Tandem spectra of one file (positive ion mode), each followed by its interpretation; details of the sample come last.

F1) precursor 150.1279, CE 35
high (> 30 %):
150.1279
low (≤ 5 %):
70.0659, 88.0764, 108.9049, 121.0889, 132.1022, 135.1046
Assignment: Ion formula C10H16N+; adduct and structure open. RT 4.5 min.

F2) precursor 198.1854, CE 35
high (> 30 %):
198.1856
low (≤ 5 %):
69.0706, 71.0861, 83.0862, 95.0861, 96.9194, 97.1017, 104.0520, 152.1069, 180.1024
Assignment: Ion formula C12H24NO+; adduct and structure open. The spectrum may be mixed. RT 4.5 min.

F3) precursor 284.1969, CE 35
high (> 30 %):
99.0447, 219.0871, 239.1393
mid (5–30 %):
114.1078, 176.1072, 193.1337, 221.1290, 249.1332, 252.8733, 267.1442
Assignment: Best ion formula, uncertain: C14H26N3O3+. A better scan would help confirm this. Confidence 0.84. RT 4.5 min.

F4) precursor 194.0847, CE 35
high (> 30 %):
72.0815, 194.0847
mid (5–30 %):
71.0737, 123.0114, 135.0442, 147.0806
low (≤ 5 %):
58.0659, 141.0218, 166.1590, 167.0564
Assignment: Best ion formula, uncertain: C7H16NO3S+. Confidence 0.77. RT 4.5 min.

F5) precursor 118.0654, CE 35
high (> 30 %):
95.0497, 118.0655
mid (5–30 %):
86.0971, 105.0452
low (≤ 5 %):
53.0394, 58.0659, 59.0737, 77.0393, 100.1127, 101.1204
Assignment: Best ion formula, uncertain: C8H8N+. RT 4.5 min.

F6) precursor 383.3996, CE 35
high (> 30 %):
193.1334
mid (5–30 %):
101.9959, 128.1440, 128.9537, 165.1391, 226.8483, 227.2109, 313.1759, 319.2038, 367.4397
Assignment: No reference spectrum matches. No formula scored well. Low-mass fragments fit 165.1391 C10H17N2+, 128.1440 C8H18N+. RT 4.5 min.

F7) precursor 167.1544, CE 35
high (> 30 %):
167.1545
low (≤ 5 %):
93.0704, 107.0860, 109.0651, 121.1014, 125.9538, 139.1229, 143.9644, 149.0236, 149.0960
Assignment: Best ion formula, uncertain: C10H19N2+. Confidence 0.74. RT 4.6 min.
Chance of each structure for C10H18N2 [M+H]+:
  0.29 2-[(E)-but-2-enyl]-3,4,5,6-tetrahydro-2H-azepin-7-amine, CC=CCC1CCCCC(N)=N1
  0.07 adamantane-1,2-diamine, NC1C2CC3CC(C2)CC1(N)C3
  0.06 1,2,3,4-tetramethyl-2,3-diazabicyclo[2.2.2]oct-5-ene, CN1N(C)C2(C)C=CC1(C)CC2
  0.58 something else

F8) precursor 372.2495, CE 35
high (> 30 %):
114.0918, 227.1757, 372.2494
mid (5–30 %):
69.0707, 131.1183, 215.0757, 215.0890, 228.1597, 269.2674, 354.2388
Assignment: Ion C18H34N3O5+, likely [M+H]+ of C18H33N3O5; structure open. Confidence 0.79. RT 4.6 min.
Chance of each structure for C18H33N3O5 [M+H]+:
  0.12 NC(=O)CCCCCNC(=O)CCCCCNC(=O)CCCCC(=O)O (in silico)
  0.03 CC(=O)CCC(NC(=O)CCCCCNC(=O)CCCCCN)C(=O)O (in silico)
  0.85 something else

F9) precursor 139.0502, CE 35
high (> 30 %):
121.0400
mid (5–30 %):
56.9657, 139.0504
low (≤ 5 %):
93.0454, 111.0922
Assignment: [M+H]+ of C6H6N2O2, probably Urocanic acid, O=C(O)C=Cc1cnc[nH]1. Class: Azoles. Confidence 0.78. The spectrum may be mixed. RT 4.6 min.
Chance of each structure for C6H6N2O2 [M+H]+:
  0.78 Urocanic acid, O=C(O)C=Cc1cnc[nH]1
  0.22 something else

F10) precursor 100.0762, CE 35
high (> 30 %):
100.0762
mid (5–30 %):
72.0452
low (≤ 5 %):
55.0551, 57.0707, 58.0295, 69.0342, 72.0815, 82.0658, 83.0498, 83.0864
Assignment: Ion C5H10NO+, likely [M+H]+ of C5H9NO; structure open. Confidence 0.87. RT 4.6 min.
Chance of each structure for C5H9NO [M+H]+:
  0.08 Butyl isocyanate, CCCCN=C=O
  0.07 4-ethylazetidin-2-one, CCC1CC(=O)N1
  0.85 something else

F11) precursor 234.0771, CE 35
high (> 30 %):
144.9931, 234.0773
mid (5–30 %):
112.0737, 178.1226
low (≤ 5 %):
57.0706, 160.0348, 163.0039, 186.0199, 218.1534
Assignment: Tentatively C[N+](C)(CCO)CCCS(=O)(=O)[O-] (C7H17NO4S, [M+Na]+). Class: Organic sulfonic acids and derivatives. Confidence 0.54. RT 4.6 min.
Chance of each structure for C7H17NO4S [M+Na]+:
  0.54 C[N+](C)(CCO)CCCS(=O)(=O)[O-]
  0.46 something else

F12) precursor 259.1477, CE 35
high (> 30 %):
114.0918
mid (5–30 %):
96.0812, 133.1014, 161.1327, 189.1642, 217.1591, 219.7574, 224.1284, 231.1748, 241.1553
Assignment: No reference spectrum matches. Tentative formulas, best first: C12H23N2O2S+, score 0.34. Low-mass fragments fit 133.1014 C10H13+, 114.0918 C6H12NO+, 96.0812 C6H10N+. RT 4.6 min.

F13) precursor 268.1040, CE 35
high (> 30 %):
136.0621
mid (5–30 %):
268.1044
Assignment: Ion formula C10H14N5O4+; adduct and structure open. A better scan would help confirm this. Confidence 0.91. RT 4.7 min.
Chance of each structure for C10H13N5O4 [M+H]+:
  0.11 2-(hydroxymethyl)-5-(2-imino-1H-purin-9-yl)oxolane-3,4-diol, N=c1nc2c(c[nH]1)ncn2C1OC(CO)C(O)C1O
  0.06 Adenosine, Nc1ncnc2c1ncn2C1OC(CO)C(O)C1O
  0.06 2-(6-aminopurin-9-yl)-5-methoxyoxolane-3,4-diol, COC1OC(n2cnc3c(N)ncnc32)C(O)C1O
  0.77 something else

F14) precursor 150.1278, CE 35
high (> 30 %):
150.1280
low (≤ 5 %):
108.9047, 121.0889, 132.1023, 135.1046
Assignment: Ion formula C10H16N+; adduct and structure open. RT 4.7 min.

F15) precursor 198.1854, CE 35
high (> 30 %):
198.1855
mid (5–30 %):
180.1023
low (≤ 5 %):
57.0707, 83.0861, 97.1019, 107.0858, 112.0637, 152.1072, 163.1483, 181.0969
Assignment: Best ion formula, uncertain: C12H24NO+. RT 4.7 min.

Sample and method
MS platform: Q Exactive
Sample: run type: pooled QC; method: HILIC positive mode DDA; chromatography: HILIC; SeQuant ZIC- pHILIC (150 x 2.1mm,5um); material: Marine particulate matter
Project: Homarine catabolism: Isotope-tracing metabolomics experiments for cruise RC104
